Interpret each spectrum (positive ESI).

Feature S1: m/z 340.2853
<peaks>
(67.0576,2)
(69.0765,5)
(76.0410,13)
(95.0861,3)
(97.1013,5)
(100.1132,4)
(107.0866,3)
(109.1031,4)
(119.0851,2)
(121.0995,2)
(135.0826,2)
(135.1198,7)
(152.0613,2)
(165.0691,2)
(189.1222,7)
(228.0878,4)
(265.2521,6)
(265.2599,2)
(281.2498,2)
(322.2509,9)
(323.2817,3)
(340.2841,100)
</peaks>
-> Ion formula C20H38NO3+; adduct and structure open. RT 1.4 min.

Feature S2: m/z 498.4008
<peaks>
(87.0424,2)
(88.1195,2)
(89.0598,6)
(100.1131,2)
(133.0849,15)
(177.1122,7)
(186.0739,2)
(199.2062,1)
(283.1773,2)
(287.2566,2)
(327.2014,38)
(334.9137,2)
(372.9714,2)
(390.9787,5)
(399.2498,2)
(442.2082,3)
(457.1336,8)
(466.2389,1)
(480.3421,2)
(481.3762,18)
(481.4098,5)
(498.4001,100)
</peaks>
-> Tentatively CCCCCCCCCCCOCCOCCOCCOCCOCCOCCOCCO or a related isomer (C25H52O8, [M+NH4]+). Likely class: Organooxygen compounds. A better scan would help confirm this. RT 1.4 min.
Assigned peaks: 89.0598 C4H9O2+; 133.0849 C6H13O3+; 177.1122 C8H17O4+; 327.2014 C14H31O8+; 498.4001 precursor
Possible structures for C25H52O8 [M+NH4]+ (probability): CCCCCCCCCCCOCCOCCOCCOCCOCCOCCOCCO 0.52; something else 0.48

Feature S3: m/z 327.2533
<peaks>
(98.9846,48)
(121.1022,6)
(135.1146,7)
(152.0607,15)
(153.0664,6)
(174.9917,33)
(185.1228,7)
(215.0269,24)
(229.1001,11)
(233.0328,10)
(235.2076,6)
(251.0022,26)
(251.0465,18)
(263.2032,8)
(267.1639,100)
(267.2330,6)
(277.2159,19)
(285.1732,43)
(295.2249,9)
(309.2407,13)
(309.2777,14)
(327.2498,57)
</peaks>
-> Best ion formula, uncertain: C19H35O4+. A better scan would help confirm this. RT 1.4 min.

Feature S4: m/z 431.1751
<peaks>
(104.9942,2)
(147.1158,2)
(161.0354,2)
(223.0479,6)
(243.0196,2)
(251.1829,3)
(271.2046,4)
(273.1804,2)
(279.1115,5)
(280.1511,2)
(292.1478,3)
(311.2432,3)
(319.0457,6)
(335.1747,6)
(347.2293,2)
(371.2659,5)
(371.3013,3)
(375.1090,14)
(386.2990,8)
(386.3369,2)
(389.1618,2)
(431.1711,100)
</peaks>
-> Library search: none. Formula: undetermined. Neutral losses: C2H2O to 389.1618. Low-mass fragments fit 147.1158 C11H15+. RT 1.4 min.

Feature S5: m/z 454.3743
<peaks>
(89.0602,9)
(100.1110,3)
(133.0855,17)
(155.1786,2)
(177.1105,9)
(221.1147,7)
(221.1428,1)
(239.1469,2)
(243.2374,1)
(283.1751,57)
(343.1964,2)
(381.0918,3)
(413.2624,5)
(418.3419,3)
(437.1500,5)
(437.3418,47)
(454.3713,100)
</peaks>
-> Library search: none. Formula: undetermined. Low-mass fragments fit 100.1110 C6H14N+, 89.0602 C4H9O2+. Often a marker: 89.0602 (polyethylene glycol unit); isomers are possible. RT 1.4 min.

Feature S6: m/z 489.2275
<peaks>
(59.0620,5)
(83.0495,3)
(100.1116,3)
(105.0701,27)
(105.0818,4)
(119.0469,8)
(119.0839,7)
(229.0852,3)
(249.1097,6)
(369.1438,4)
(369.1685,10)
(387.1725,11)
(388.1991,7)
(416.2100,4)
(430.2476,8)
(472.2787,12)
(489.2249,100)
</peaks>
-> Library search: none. Formula: undetermined. Low-mass fragments fit 105.0701 C8H9+, 100.1116 C6H14N+, 83.0495 C5H7O+. RT 1.4 min.

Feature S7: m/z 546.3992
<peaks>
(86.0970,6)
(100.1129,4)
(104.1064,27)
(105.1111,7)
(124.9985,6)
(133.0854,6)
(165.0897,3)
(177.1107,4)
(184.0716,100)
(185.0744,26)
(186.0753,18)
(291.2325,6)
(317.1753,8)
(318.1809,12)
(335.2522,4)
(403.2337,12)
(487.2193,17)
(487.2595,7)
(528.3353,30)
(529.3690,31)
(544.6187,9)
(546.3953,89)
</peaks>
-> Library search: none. Formula: undetermined. Neutral losses: NH3 to 529.3690. Low-mass fragments fit 104.1064 C5H14NO+, 86.0970 C5H12N+. Often a marker: 104.1064 (choline); isomers are possible. RT 1.4 min.

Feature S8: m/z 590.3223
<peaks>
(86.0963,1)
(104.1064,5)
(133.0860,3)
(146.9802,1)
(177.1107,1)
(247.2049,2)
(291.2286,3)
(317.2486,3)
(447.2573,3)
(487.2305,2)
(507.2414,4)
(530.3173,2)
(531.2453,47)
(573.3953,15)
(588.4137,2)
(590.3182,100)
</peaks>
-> Probably LPC 22:6, C30H50NO7P, as [M+Na]+. RT 1.4 min.
Assigned peaks: 104.1064 C5H14NO+; 247.2049 C17H27O+; 291.2286 C17H32NaO2+; 317.2486 C21H33O2+; 531.2453 C27H41NaO7P+ (loss of C3H9N); 590.3182 precursor

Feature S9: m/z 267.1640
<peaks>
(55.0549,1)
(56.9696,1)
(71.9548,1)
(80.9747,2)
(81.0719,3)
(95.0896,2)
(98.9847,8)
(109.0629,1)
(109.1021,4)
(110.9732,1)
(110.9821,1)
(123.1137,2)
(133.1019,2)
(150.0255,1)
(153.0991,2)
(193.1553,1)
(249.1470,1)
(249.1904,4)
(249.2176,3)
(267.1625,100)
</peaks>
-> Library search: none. Formula: undetermined. Low-mass fragments fit 133.1019 C10H13+, 55.0549 C4H7+. RT 1.4 min.

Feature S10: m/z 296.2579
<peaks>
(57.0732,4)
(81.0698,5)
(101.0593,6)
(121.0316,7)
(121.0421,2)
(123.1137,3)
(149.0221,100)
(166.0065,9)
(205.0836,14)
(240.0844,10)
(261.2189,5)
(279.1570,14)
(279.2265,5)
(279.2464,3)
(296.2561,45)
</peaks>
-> Best ion formula, uncertain: C18H34NO2+. This spectrum alone may not be enough to confirm it. Some main peaks are unassigned, so the spectrum may be mixed. RT 1.4 min.

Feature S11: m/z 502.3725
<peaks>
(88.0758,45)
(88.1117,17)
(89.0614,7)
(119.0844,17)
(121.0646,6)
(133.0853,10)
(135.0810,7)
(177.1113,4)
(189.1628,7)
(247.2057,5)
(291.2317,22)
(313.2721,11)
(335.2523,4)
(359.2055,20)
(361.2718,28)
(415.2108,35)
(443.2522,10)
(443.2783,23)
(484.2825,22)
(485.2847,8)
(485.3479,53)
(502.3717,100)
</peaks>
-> Best ion formula, uncertain: C27H52NO7+. A better scan would help confirm this. RT 1.4 min.
Assigned peaks: 119.0844 C9H11+; 121.0646 C8H9O+; 135.0810 C9H11O+; 189.1628 C14H21+; 247.2057 C17H27O+; 313.2721 C19H37O3+; 359.2055 C18H31O7+; 485.3479 C27H49O7+ (loss of NH3); 502.3717 precursor

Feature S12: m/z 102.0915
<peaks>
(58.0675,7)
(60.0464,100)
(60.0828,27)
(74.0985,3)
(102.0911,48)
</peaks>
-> Best ion formula, uncertain: C5H12NO+. RT 1.5 min.

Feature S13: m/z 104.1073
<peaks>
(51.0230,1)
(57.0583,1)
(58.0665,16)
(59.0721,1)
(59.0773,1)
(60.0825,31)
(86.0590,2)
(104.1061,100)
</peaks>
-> Best ion formula, uncertain: C5H14NO+. A better scan would help confirm this. RT 1.5 min.

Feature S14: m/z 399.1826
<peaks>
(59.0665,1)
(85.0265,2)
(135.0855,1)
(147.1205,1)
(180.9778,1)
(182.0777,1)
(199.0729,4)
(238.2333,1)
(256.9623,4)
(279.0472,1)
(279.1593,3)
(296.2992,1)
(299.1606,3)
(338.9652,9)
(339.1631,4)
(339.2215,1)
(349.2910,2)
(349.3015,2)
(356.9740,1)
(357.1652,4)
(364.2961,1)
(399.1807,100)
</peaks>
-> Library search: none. Formula: undetermined. RT 1.5 min.

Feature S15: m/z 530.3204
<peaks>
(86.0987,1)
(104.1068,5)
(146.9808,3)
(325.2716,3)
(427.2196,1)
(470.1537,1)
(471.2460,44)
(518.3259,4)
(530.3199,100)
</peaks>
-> Ion C25H50NNaO7P+, likely [M+Na]+ of C25H50NO7P; structure open. Likely class: Glycerophospholipids. RT 1.5 min.
Assigned peaks: 104.1068 C5H14NO+; 146.9808 C2H5NaO4P+; 471.2460 C22H41NaO7P+ (loss of C3H9N); 530.3199 precursor

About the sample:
Organism or sample type: Ovis aries
Dose: high
Material: plasma
Treatment: gestational BPA
Data set: Metabolomics Workbench ST000686 - GNPS - Lipodomics and Gestational bisphenol A (BPA) exposure
Repository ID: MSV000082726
